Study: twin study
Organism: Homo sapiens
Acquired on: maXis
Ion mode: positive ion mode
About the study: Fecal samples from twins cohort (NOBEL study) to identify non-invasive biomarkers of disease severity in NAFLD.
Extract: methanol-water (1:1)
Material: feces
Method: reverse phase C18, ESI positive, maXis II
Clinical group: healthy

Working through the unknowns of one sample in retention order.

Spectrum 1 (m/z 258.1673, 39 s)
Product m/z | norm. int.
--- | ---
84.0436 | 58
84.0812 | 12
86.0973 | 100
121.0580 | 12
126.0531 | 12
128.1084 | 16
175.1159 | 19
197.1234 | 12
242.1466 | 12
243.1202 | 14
Small ions: 84.0436 C4H6NO+. Commonly read as 84.0436 (glutamate or glutamine fragment), though other structures fit.

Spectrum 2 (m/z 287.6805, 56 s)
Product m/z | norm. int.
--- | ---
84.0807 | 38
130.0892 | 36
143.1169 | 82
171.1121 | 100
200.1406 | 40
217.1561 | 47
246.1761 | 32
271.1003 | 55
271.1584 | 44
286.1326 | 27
Small ions: 84.0807 C5H10N+. Commonly read as 84.0807 (lysine or pipecolate immonium), though other structures fit.

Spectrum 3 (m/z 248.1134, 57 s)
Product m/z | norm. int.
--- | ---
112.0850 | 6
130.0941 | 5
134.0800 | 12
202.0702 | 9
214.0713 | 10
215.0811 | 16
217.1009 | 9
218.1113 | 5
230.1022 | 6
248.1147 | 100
Mass differences fit H2O to 230.1022, C2H6O to 202.0702. Small ions: 134.0800 C5H12NO3+.

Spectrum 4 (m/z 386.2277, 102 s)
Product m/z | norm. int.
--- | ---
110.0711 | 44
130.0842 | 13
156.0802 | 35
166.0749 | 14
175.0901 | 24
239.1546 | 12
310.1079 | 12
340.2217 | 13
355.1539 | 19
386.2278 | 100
Mass differences fit CH2O2 to 340.2217. Small ions: 156.0802 C11H10N+.

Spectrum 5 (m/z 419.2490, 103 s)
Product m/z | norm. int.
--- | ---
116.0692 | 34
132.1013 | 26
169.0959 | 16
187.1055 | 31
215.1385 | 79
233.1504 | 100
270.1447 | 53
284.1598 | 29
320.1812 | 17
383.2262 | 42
Ion C18H35N4O7+, likely [M+H]+ of C18H34N4O7; structure open.
Candidates for C18H34N4O7 [M+H]+, with the chance of each: 7% CC(C)CC(NC(=O)C(NC(=O)C(CO)NC(=O)C(N)C(C)C)C(C)O)C(=O)O (in silico) | 5% CCC(C)C(NC(=O)C(NC(=O)C(CO)NC(=O)C(N)C(C)C)C(C)O)C(=O)O (in silico) | 88% something else

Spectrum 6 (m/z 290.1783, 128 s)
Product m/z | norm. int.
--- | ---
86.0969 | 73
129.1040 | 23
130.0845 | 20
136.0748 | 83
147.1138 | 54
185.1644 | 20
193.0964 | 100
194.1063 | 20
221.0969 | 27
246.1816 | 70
Small ions: 86.0969 C5H12N+. Commonly read as 86.0969 (leucine or isoleucine immonium), though other structures fit.

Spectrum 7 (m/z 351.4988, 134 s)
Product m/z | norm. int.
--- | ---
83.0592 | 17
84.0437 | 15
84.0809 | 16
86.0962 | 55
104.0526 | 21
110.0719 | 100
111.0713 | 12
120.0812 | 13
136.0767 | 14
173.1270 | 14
Small ions: 120.0812 C8H10N+, 86.0962 C5H12N+, 84.0809 C5H10N+, 84.0437 C4H6NO+, 83.0592 C4H7N2+. Commonly read as 86.0962 (leucine or isoleucine immonium), 84.0809 (lysine or pipecolate immonium), though other structures fit.

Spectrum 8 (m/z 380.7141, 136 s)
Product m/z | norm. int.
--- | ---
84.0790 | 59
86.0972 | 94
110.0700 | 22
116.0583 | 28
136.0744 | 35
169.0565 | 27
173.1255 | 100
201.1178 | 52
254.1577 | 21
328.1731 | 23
Small ions: 110.0700 C5H8N3+. Commonly read as 110.0700 (histidine immonium), though other structures fit.

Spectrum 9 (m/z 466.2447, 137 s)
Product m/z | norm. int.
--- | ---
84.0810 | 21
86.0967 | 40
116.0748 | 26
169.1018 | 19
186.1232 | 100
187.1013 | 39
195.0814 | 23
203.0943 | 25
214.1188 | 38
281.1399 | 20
Small ions: 86.0967 C5H12N+, 84.0810 C5H10N+. Commonly read as 86.0967 (leucine or isoleucine immonium), 84.0810 (lysine or pipecolate immonium), though other structures fit.

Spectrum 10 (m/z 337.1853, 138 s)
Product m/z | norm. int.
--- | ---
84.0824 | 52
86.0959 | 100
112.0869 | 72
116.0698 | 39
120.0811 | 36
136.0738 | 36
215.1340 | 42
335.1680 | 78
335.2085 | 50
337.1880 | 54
Small ions: 120.0811 C8H10N+, 116.0698 C5H10NO2+, 86.0959 C5H12N+. Commonly read as 120.0811 (phenylalanine immonium), 86.0959 (leucine or isoleucine immonium), though other structures fit.

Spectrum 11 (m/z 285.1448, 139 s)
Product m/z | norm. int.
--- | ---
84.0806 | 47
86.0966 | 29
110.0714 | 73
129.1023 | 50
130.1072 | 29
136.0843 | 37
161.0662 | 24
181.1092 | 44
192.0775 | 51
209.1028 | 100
Small ions: 129.1023 C6H13N2O+, 86.0966 C5H12N+, 84.0806 C5H10N+. Commonly read as 86.0966 (leucine or isoleucine immonium), 84.0806 (lysine or pipecolate immonium), though other structures fit.

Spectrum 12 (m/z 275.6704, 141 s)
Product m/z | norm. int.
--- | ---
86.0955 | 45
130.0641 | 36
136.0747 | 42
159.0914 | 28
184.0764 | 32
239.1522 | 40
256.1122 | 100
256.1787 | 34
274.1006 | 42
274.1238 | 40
Unknown.

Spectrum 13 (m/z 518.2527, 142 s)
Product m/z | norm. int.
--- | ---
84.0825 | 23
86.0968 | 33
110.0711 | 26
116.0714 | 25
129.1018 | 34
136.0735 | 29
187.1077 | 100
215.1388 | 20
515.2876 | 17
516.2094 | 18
Small ions: 86.0968 C5H12N+. Commonly read as 86.0968 (leucine or isoleucine immonium), though other structures fit.

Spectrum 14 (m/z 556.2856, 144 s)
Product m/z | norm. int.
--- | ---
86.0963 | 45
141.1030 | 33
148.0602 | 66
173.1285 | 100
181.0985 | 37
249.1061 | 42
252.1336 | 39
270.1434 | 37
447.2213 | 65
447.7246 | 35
Small ions: 86.0963 C5H12N+. Commonly read as 86.0963 (leucine or isoleucine immonium), though other structures fit.

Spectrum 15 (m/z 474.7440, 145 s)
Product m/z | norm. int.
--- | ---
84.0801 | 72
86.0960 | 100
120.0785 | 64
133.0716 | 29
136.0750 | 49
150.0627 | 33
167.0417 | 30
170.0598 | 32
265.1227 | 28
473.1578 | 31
Small ions: 86.0960 C5H12N+, 84.0801 C5H10N+. Commonly read as 86.0960 (leucine or isoleucine immonium), 84.0801 (lysine or pipecolate immonium), though other structures fit.

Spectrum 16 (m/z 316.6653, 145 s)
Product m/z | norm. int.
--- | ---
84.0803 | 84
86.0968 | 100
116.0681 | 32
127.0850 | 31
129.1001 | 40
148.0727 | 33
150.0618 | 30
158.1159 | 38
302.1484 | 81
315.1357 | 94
Small ions: 86.0968 C5H12N+, 84.0803 C5H10N+. Commonly read as 86.0968 (leucine or isoleucine immonium), 84.0803 (lysine or pipecolate immonium), though other structures fit.

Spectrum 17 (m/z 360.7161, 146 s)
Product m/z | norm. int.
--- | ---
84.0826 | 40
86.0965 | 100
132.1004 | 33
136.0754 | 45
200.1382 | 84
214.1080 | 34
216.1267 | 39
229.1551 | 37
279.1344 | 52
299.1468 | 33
Small ions: 136.0754 C8H10NO+, 86.0965 C5H12N+. Commonly read as 136.0754 (tyrosine immonium), 86.0965 (leucine or isoleucine immonium), though other structures fit.

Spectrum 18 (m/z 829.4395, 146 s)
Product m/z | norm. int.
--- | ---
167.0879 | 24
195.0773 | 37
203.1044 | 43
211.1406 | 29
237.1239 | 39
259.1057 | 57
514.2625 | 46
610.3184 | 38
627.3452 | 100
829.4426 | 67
Not annotated.

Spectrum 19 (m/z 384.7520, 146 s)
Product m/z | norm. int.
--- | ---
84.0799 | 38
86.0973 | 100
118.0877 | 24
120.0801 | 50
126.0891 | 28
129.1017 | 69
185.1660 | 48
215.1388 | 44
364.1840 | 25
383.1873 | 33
Small ions: 120.0801 C8H10N+, 84.0799 C5H10N+. Commonly read as 120.0801 (phenylalanine immonium), 84.0799 (lysine or pipecolate immonium), though other structures fit.

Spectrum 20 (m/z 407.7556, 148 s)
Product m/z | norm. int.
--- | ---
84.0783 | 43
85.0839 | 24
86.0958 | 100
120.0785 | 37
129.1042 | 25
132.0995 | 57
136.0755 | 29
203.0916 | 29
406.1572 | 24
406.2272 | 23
Small ions: 136.0755 C8H10NO+, 86.0958 C5H12N+. Commonly read as 136.0755 (tyrosine immonium), 86.0958 (leucine or isoleucine immonium), though other structures fit.

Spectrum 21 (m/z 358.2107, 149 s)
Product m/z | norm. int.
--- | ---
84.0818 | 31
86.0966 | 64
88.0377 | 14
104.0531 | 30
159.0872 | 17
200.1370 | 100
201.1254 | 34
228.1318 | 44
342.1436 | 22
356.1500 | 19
Small ions: 86.0966 C5H12N+. Commonly read as 86.0966 (leucine or isoleucine immonium), though other structures fit.

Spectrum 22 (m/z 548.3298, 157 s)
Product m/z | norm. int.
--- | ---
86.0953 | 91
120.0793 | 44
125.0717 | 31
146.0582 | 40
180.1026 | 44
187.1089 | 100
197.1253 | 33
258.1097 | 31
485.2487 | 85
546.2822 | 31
Small ions: 86.0953 C5H12N+. Commonly read as 86.0953 (leucine or isoleucine immonium), though other structures fit.

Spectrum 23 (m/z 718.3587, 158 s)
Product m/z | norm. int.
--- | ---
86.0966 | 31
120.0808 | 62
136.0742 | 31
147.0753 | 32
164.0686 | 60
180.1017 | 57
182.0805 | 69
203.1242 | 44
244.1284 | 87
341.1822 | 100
Small ions: 147.0753 C5H11N2O3+, 120.0808 C8H10N+, 86.0966 C5H12N+. Commonly read as 120.0808 (phenylalanine immonium), 86.0966 (leucine or isoleucine immonium), though other structures fit.

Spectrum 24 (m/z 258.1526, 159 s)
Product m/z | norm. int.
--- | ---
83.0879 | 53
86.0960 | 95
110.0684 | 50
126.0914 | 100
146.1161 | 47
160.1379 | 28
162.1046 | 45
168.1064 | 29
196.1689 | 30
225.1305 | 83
Candidate ion formulas, none certain: C13H24NO2S+ (score 0.08, explains 39%). Small ions: 126.0914 C7H12NO+, 86.0960 C5H12N+. Commonly read as 86.0960 (leucine or isoleucine immonium), though other structures fit.

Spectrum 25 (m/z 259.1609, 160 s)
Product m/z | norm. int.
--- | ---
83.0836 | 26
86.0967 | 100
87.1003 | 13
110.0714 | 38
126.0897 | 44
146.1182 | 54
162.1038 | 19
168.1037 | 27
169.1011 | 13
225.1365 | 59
Small ions: 86.0967 C5H12N+. Commonly read as 86.0967 (leucine or isoleucine immonium), though other structures fit.

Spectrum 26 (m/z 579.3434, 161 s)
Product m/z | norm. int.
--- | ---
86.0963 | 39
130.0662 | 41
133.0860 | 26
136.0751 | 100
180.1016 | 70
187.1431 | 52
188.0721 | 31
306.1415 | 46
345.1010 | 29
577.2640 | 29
Small ions: 133.0860 C6H13O3+, 86.0963 C5H12N+. Commonly read as 133.0860 (polyethylene glycol unit), 86.0963 (leucine or isoleucine immonium), though other structures fit.

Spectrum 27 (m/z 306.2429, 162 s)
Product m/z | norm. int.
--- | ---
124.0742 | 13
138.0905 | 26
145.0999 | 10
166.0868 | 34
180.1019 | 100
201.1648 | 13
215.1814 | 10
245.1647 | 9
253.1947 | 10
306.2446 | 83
Small ions: 145.0999 C11H13+.

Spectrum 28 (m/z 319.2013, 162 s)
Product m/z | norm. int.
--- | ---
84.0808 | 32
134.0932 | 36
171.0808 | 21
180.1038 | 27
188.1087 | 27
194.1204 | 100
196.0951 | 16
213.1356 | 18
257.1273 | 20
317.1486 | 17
Ion formula probably C18H27N2O3+.

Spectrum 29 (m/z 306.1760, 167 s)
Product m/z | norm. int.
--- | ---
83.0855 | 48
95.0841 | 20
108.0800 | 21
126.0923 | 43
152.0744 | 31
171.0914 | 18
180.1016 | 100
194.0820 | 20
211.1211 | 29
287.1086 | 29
Small ions: 108.0800 C7H10N+, 83.0855 C6H11+.

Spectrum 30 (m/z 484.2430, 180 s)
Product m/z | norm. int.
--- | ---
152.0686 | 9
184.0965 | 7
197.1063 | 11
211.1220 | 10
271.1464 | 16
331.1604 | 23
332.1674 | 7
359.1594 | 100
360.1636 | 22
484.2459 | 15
Ion formula probably C26H34N3O6+.

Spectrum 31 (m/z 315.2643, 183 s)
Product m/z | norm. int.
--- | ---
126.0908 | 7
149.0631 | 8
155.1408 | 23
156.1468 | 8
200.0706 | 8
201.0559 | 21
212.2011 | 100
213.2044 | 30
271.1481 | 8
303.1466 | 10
The ion is C17H35N2O3+. A better scan would help confirm this.
Candidates for C17H34N2O3 [M+H]+, with the chance of each: 43% 2-[3-(decanoylamino)propyl-dimethylazaniumyl]acetate, CCCCCCCCCC(=O)NCCC[N+](C)(C)CC(=O)[O-] | 57% something else

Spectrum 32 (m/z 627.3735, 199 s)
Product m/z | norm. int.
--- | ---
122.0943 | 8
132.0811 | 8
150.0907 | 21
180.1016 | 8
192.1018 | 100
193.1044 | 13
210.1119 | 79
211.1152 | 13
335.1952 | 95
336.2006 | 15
Small ions: 132.0811 C9H10N+.

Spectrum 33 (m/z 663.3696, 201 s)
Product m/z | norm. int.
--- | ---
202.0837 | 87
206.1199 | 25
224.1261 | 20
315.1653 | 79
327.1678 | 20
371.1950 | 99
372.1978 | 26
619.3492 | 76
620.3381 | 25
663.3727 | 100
Ion formula probably C35H52N4NaO7+. Another ion of the same compound would help confirm this.

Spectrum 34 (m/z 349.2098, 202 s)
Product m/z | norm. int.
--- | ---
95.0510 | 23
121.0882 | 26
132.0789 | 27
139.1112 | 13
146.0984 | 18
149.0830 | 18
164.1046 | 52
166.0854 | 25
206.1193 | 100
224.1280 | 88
Not annotated.
